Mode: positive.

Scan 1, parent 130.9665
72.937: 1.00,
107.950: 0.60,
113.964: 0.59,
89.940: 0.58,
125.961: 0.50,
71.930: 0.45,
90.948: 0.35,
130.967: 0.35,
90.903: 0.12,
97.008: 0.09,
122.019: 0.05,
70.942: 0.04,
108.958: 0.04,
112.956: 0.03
Reads as inorganic or metal-containing ion. (p = 0.80). Elutes at 0.0 min.

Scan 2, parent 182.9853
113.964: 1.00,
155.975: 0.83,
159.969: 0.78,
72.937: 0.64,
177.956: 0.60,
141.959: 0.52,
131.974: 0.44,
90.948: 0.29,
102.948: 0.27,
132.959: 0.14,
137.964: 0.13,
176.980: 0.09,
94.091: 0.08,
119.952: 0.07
Reads as inorganic or metal-containing ion. (p = 0.80). Elutes at 0.0 min.

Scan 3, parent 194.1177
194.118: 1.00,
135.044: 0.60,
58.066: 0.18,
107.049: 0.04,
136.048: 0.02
Tentatively (4-carboxyphenyl)methyl-trimethylazanium, C[N+](C)(C)Cc1ccc(C(=O)O)cc1 (C11H16NO2, [M]+). (p = 0.58). Elutes at 0.0 min.
Chance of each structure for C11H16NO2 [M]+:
(4-carboxyphenyl)methyl-trimethylazanium, C[N+](C)(C)Cc1ccc(C(=O)O)cc1 0.58
(3-carboxyphenyl)methyl-trimethylazanium, C[N+](C)(C)Cc1cccc(C(=O)O)c1 0.06
other 0.36
Annotated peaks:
58.066 C3H8N+
107.049 C7H7O+
135.044 C8H7O2+
194.118 C11H16NO2+ precursor

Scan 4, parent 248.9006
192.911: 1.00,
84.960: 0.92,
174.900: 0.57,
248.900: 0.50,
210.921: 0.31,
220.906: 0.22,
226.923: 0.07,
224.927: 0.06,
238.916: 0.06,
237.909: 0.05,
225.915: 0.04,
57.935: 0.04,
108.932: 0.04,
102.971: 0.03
Reads as inorganic or metal-containing ion. (p = 0.80). Elutes at 0.1 min.

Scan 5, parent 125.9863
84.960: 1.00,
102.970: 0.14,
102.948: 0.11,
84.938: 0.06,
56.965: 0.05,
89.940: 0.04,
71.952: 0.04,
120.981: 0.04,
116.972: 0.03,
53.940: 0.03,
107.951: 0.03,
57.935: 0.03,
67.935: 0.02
Reads as inorganic or metal-containing ion. (p = 0.80). Elutes at 0.1 min.

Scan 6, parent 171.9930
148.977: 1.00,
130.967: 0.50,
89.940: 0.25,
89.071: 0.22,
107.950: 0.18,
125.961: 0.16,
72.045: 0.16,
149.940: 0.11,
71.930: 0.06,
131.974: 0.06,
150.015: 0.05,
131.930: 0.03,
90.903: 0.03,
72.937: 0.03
Reads as inorganic or metal-containing ion. (p = 0.80). Elutes at 0.1 min.

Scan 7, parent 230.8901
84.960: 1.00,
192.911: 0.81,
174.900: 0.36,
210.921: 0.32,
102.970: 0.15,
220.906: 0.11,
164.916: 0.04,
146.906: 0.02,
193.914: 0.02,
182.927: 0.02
Reads as inorganic or metal-containing ion. (p = 0.80). Elutes at 0.1 min.

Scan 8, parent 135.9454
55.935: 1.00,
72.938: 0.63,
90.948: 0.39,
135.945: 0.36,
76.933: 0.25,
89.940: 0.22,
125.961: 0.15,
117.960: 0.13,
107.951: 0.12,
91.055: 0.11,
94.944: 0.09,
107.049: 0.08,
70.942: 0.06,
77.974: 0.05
Reads as inorganic or metal-containing ion. (p = 0.80). Elutes at 0.1 min.

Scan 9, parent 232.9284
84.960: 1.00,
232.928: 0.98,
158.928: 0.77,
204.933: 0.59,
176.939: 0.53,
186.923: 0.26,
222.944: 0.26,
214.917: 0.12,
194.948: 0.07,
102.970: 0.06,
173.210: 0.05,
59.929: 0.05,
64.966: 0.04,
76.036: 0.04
Reads as inorganic or metal-containing ion. (p = 0.80). Elutes at 0.1 min.

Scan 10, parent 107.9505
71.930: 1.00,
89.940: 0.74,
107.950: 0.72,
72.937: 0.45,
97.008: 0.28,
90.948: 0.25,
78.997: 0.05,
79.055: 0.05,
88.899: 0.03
Reads as inorganic or metal-containing ion. (p = 0.80). Elutes at 0.1 min.

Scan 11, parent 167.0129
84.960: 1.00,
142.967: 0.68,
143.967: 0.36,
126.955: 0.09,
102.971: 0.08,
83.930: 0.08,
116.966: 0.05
Reads as inorganic or metal-containing ion. A better scan would help confirm this. (p = 0.78). Elutes at 0.2 min.

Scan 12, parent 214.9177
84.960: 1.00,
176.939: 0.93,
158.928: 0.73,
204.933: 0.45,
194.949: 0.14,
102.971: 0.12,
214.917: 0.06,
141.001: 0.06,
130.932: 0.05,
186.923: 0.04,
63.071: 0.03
Reads as inorganic or metal-containing ion. (p = 0.80). Elutes at 0.2 min.

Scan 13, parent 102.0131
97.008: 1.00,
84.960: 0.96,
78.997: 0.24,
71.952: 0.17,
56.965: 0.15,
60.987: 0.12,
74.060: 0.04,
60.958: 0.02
Reads as inorganic or metal-containing ion. (p = 0.80). Elutes at 0.2 min.

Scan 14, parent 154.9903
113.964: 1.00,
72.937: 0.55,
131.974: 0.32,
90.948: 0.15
Reads as inorganic or metal-containing ion. (p = 0.80). Elutes at 0.2 min.

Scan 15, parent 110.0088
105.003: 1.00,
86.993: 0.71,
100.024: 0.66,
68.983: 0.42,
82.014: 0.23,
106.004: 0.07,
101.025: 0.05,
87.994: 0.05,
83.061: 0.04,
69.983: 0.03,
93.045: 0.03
Probably not a sample metabolite as such: magnesium adduct ion, MgC3H4NO2+. (p = 0.96). Elutes at 0.2 min.

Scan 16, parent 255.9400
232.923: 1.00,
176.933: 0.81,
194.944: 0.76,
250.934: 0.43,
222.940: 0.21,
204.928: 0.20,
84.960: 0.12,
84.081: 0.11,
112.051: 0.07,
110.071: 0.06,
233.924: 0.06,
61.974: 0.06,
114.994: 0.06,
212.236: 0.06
Reads as inorganic or metal-containing ion. (p = 0.80). Elutes at 0.2 min.

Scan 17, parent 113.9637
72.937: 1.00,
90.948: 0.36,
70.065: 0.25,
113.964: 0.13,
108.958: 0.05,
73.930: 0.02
Probably not a sample metabolite as such: iron adduct ion, FeC2H4NO+. (p = 0.97). Elutes at 0.2 min.

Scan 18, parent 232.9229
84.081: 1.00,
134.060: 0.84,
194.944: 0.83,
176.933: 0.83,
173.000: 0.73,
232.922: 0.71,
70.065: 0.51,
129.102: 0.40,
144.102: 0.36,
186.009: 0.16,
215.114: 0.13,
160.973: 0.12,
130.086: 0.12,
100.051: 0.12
Reads as inorganic or metal-containing ion. A better scan would help confirm this. (p = 0.78). Elutes at 0.2 min.

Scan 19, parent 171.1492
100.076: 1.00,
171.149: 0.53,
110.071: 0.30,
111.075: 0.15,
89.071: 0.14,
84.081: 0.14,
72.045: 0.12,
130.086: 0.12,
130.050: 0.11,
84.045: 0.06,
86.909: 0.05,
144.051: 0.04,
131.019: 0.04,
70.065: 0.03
C9H19N2O+; most likely C9H18N2O as [M+H]+. No structure assigned. (p = 0.78). Elutes at 0.2 min.
Annotated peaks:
72.045 C3H6NO+
84.045 C4H6NO+
84.081 C5H10N+
89.071 C3H9N2O+
100.076 C5H10NO+
171.149 C9H19N2O+ precursor

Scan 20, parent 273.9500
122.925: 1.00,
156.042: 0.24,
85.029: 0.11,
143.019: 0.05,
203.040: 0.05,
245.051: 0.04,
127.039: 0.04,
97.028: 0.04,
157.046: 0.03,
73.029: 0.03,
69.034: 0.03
Reads as inorganic or metal-containing ion. A better scan would help confirm this. (p = 0.74). Elutes at 0.2 min.

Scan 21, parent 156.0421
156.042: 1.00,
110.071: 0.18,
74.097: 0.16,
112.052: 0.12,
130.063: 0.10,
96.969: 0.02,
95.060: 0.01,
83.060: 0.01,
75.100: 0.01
Reads as inorganic or metal-containing ion. A better scan would help confirm this. (p = 0.78). Elutes at 0.2 min.

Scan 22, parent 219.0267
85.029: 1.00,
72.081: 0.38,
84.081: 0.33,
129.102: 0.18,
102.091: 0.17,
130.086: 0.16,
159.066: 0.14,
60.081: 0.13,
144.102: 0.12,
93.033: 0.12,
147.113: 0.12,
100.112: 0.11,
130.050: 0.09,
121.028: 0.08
By mass alone: 130.050 C5H8NO3+, 93.033 C6H5O+, 85.029 C4H5O2+. Often a marker: 85.029 (the acylcarnitine marker); isomers are possible. Formula: undetermined. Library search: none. Elutes at 0.3 min.

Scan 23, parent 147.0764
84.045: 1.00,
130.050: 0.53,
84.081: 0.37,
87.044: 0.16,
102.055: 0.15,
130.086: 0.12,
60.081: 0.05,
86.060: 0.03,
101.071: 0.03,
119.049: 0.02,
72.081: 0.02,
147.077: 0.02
[M+H]+ of C5H10N2O3, probably Glutamine, NC(=O)CCC(N)C(=O)O. (p = 0.89). Elutes at 0.3 min.
Chance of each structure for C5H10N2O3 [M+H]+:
Glutamine, NC(=O)CCC(N)C(=O)O 0.89
other 0.11
Annotated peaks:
60.081 C3H10N+
84.045 C4H6NO+
87.044 C4H7O2+
102.055 C4H8NO2+
130.050 C5H8NO3+
147.077 C5H11N2O3+ precursor

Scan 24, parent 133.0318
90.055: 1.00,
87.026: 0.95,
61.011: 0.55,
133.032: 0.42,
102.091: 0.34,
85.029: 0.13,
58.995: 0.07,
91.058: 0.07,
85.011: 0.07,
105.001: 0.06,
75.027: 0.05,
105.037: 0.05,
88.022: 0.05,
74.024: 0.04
The ion is C5H9O2S+. (p = 0.94). Elutes at 0.3 min.
Annotated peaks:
58.995 C2H3S+
61.011 C2H5S+
75.027 C3H7S+
85.011 C4H5S+
85.029 C4H5O2+
87.026 C4H7S+
105.001 C3H5O2S+
105.037 C4H9OS+
133.032 C5H9O2S+ precursor

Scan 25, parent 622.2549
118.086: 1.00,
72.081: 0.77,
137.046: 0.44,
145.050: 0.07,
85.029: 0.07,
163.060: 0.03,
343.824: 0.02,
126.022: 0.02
By mass alone: 145.050 C6H9O4+, 137.046 C5H5N4O+, 118.086 C5H12NO2+, 85.029 C4H5O2+, 72.081 C4H10N+. Formula: undetermined. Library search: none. Elutes at 0.3 min.

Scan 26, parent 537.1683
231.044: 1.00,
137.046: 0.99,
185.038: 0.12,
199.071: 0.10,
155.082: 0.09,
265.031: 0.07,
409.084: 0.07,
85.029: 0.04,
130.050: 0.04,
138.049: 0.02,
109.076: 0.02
[2M+H]+ of C10H12N4O5, probably Inosine, O=c1nc[nH]c2c1ncn2C1OC(CO)C(O)C1O. Another ion of the same compound would help confirm this. (p = 0.76). Elutes at 0.4 min.
Annotated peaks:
85.029 C4H5O2+
137.046 C5H5N4O+ (*n1cnc2c(=O)nc[nH]c21)
155.082 C7H11N2O2+
199.071 C8H11N2O4+
409.084 C13H13N8O8+

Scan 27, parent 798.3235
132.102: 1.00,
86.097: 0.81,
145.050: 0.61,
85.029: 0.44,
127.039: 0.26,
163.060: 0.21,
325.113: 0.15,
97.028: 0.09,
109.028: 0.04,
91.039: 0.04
Tentative composition C30H56NO23+. (p = 0.72). Elutes at 0.4 min.
Annotated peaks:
85.029 C4H5O2+
86.097 C5H12N+
97.028 C5H5O2+
127.039 C6H7O3+
132.102 C6H14NO2+
145.050 C6H9O4+
163.060 C6H11O5+
325.113 C12H21O10+

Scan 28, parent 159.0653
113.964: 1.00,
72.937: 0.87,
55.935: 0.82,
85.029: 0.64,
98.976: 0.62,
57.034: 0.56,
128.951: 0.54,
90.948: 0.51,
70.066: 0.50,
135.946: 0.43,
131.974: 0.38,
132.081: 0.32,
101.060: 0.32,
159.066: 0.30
By mass alone: 101.060 C5H9O2+, 85.029 C4H5O2+, 57.034 C3H5O+. Formula: undetermined. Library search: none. Elutes at 0.4 min.

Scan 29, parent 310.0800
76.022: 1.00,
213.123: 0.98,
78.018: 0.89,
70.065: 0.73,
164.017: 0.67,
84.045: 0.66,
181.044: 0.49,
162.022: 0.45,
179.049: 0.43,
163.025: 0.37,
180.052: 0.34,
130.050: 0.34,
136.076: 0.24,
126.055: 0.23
By mass alone: 136.076 C8H10NO+, 130.050 C5H8NO3+, 126.055 C6H8NO2+, 84.045 C4H6NO+, 70.065 C4H8N+. Often a marker: 136.076 (tyrosine immonium), 84.045 (glutamate or glutamine fragment), 70.065 (proline immonium); isomers are possible. Formula: undetermined. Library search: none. Elutes at 0.4 min.

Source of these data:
Sample origin: Mus musculus
Mass spectrometer: Q Exactive
Preparation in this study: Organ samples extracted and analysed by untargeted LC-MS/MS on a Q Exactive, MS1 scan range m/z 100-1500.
This injection: sex: female
Dataset: ABX 3D Mouse Plates 22-28
Repository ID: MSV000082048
